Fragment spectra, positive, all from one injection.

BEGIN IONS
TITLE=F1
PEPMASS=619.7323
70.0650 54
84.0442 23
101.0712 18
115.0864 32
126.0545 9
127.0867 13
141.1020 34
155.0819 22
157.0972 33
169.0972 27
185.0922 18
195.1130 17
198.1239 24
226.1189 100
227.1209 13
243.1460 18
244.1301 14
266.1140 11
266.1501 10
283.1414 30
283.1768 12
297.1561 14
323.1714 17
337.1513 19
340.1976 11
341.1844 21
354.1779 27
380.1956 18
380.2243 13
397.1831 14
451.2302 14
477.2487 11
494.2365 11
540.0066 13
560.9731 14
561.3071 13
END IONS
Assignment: Low-mass fragments fit 155.0819 C7H11N2O2+, 127.0867 C6H11N2O+, 115.0864 C5H11N2O+, 101.0712 C4H9N2O+, 84.0442 C4H6NO+, 70.0650 C4H8N+. Elutes at 177 s.

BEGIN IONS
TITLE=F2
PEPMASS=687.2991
70.0650 49 C4H8N+
84.0437 12 C4H6NO+
101.0714 13 C4H9N2O+
115.0868 29 C5H11N2O+
126.0553 19 C6H8NO2+
127.0869 21 C6H11N2O+
129.1026 14 C6H13N2O+
136.0760 30 C8H10NO+
141.1028 19 C7H13N2O+
155.0812 29 C7H11N2O2+
157.0975 37 C7H13N2O2+
169.0976 17 C8H13N2O2+
185.0918 16 C8H13N2O3+
186.0873 11 C7H12N3O3+
195.1127 18 C10H15N2O2+
198.1243 22 C9H16N3O2+
213.1248 12
226.1185 100 C10H16N3O3+
227.1228 14
243.1453 14 C10H19N4O3+
248.0891 12
249.1602 30 C14H21N2O2+
266.1143 12 C12H16N3O4+
277.1542 17 C15H21N2O3+
279.0985 11
283.1416 30
283.1782 13
297.1552 14
323.1697 14 C14H27O8+
337.1500 15
354.1789 22
380.1955 11
380.2296 17
451.2364 11
558.0519 15
593.3198 12
END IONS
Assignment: C32H43N6O11+; most likely C32H42N6O11 as [M+H]+. No structure assigned. This scan alone may not settle the call. Elutes at 177 s.
Ranked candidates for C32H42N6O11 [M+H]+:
  CC(C)CC(NC(=O)C(N)Cc1ccc(O)cc1)C(=O)NC(Cc1ccc(O)cc1)C(=O)NC(CC(=O)O)C(=O)NC(CC(N)=O)C(=O)O, p=30%
  CCC(C)C(NC(=O)C(N)Cc1ccc(O)cc1)C(=O)NC(Cc1ccc(O)cc1)C(=O)NC(CC(=O)O)C(=O)NC(CC(N)=O)C(=O)O (in silico), p=4%
  something else, p=66%

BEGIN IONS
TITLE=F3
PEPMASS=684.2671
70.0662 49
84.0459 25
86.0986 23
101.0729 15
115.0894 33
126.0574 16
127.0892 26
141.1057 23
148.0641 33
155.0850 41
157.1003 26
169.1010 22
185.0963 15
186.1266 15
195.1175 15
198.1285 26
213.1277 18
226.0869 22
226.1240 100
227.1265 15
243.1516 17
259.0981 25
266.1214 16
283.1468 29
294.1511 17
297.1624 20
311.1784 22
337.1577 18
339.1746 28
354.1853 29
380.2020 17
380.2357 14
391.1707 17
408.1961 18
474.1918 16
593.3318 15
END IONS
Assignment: Low-mass fragments fit 169.1010 C13H13+, 155.0850 C12H11+. Elutes at 180 s.

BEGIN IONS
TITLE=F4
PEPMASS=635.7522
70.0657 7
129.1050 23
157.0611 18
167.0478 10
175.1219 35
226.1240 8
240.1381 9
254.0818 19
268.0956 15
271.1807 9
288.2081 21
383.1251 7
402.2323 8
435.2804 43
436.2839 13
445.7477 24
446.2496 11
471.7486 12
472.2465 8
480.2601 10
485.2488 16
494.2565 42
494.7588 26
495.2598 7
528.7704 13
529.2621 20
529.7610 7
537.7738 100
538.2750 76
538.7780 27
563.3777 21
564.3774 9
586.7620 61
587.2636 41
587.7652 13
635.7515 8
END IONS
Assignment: Precursor loses H3PO4 to 537.7738. Low-mass fragments fit 157.0611 C6H9N2O3+, 70.0657 C4H8N+. Elutes at 187 s.

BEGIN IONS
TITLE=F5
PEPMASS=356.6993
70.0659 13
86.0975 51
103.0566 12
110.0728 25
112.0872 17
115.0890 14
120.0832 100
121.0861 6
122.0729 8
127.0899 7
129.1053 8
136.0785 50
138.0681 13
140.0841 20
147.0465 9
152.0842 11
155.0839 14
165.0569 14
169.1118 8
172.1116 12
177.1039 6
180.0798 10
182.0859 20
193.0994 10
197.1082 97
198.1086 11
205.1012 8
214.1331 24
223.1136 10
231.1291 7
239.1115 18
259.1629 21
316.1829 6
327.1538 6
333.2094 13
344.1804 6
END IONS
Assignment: Low-mass fragments fit 70.0659 C4H8N+. Elutes at 188 s.

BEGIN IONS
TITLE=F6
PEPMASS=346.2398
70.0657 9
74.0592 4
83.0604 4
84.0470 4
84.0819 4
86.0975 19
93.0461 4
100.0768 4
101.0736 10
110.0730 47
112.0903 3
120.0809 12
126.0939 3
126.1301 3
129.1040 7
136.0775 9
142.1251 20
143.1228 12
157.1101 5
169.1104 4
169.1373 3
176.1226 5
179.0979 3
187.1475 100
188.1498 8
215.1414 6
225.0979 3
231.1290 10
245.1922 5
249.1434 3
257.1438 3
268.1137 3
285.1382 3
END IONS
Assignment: Low-mass fragments fit 120.0809 C8H10N+, 70.0657 C4H8N+. Formula candidates: C21H32NO3+, score 0.18. Elutes at 189 s.

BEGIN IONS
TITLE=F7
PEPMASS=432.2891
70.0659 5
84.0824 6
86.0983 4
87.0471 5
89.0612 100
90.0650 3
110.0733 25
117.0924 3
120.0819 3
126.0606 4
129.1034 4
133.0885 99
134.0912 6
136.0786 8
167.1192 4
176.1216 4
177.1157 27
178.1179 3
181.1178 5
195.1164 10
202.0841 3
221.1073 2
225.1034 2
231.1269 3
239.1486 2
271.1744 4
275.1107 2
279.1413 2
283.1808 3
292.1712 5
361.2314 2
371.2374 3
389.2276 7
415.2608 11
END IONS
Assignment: Best ion formula, uncertain: C20H39N4O6+. The selected precursor is its M+1 isotope peak. Elutes at 190 s.

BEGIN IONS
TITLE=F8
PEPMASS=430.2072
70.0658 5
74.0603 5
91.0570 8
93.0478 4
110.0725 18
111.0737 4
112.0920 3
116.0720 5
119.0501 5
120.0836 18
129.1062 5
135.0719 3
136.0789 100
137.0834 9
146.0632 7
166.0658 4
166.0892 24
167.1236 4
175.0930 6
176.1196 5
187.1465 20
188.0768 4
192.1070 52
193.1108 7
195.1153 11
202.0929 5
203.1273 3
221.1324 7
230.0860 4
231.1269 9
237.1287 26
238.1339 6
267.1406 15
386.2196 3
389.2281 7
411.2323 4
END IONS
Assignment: Low-mass fragments fit 74.0603 C3H8NO+, 70.0658 C4H8N+. Elutes at 192 s.

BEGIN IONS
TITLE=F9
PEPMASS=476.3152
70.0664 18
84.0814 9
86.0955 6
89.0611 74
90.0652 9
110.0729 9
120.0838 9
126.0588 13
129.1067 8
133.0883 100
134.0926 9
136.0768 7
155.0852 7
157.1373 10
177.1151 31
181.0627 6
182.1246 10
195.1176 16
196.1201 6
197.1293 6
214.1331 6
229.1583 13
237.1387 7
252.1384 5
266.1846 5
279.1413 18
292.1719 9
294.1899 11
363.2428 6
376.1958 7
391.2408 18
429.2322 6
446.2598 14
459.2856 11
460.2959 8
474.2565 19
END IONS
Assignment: Low-mass fragments fit 155.0852 C12H11+, 84.0814 C5H10N+. Elutes at 197 s.

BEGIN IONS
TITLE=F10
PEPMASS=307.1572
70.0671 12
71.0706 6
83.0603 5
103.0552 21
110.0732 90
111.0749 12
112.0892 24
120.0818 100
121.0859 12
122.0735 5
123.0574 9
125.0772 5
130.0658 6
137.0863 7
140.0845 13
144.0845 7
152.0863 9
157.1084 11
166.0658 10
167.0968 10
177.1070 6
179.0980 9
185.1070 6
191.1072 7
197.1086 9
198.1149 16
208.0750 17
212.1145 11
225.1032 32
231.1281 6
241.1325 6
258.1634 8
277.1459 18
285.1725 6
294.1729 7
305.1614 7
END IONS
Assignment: Precursor loses CH2O to 277.1459. Low-mass fragments fit 157.1084 C6H13N4O+, 130.0658 C9H8N+, 103.0552 C8H7+, 83.0603 C4H7N2+. Elutes at 202 s.

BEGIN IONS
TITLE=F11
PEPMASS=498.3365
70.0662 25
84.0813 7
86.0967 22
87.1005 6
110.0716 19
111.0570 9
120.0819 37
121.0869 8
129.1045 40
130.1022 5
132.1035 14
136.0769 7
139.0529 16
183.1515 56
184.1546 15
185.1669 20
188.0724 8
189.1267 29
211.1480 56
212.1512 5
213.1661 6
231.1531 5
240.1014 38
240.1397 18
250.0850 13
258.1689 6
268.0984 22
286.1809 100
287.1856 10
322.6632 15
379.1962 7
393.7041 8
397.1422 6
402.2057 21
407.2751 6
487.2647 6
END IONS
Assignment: Low-mass fragments fit 86.0967 C5H12N+, 84.0813 C5H10N+. Elutes at 202 s.

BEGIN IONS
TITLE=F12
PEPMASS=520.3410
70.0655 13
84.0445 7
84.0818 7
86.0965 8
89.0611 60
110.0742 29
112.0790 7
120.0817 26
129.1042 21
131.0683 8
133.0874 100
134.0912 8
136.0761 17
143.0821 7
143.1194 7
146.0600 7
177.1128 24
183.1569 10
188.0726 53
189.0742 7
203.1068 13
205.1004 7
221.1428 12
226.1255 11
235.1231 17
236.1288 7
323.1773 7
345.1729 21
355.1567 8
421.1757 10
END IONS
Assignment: Low-mass fragments fit 143.0821 C6H11N2O2+, 136.0761 C8H10NO+, 120.0817 C8H10N+, 86.0965 C5H12N+, 84.0445 C4H6NO+, 70.0655 C4H8N+. Elutes at 203 s.

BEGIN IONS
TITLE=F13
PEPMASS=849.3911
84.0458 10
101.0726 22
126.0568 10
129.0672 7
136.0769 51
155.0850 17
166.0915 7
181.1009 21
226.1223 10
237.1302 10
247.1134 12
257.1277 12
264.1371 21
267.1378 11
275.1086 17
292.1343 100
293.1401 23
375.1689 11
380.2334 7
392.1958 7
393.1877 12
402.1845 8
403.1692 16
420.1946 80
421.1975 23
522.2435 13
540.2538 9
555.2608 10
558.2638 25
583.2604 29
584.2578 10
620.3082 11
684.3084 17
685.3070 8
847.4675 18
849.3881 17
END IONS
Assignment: Low-mass fragments fit 155.0850 C12H11+. Elutes at 205 s.

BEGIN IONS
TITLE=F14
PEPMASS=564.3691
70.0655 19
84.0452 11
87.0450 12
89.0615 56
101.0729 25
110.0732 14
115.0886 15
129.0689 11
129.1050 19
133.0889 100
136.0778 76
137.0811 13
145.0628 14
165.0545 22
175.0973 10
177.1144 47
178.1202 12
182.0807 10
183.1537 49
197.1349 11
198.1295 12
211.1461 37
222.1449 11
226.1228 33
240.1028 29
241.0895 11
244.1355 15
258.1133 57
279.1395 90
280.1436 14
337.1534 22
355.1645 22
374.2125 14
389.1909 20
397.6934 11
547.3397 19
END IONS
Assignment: Low-mass fragments fit 84.0452 C4H6NO+, 70.0655 C4H8N+. Elutes at 208 s.

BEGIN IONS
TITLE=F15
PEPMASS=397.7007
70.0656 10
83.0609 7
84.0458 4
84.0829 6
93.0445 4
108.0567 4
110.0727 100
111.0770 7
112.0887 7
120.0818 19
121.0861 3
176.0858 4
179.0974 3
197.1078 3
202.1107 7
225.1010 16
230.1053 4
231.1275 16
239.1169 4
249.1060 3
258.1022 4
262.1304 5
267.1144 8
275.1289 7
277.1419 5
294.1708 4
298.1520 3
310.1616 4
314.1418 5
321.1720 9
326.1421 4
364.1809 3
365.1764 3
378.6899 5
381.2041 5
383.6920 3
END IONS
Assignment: Low-mass fragments fit 83.0609 C4H7N2+, 70.0656 C4H8N+. Elutes at 212 s.

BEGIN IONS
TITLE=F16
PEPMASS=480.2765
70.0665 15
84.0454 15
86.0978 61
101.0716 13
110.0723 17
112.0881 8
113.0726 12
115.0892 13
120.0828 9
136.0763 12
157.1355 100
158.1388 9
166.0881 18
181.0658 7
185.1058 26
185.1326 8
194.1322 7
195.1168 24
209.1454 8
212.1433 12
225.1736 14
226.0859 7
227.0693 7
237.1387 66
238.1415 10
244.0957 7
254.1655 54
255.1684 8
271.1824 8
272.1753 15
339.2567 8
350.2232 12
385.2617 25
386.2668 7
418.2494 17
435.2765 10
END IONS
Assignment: Low-mass fragments fit 136.0763 C8H10NO+, 101.0716 C4H9N2O+. Elutes at 213 s.

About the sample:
Sample origin: Homo sapiens
Mass spectrometer: maXis
Sample: extract: methanol; time: time point 6; material: saliva
Study: SEED - Saliva Metabolomics
